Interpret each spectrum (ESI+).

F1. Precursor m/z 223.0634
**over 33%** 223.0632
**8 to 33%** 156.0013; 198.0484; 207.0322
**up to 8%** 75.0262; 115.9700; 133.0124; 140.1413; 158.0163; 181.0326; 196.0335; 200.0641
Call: Reads as siloxane background ion. A better scan would help confirm this. Observed at 1174 s.

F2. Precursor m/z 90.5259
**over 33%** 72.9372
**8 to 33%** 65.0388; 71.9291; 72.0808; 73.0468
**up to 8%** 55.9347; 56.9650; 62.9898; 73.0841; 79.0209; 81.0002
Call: Formula: undetermined. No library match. Observed at 1176 s.

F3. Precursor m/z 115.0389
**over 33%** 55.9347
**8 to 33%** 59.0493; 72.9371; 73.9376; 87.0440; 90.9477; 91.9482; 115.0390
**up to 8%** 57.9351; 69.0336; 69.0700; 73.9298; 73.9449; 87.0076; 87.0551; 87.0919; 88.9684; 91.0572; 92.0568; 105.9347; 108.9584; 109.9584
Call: The ion is C5H7O3+. Possibly formed in the source. Some main peaks are unassigned, so the spectrum may be mixed. Observed at 1174 s.

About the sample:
Sample origin: Homo sapiens
Treatment: vegan diet
Material: stool
Method: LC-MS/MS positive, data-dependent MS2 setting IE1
Extract: lyophilized
Study: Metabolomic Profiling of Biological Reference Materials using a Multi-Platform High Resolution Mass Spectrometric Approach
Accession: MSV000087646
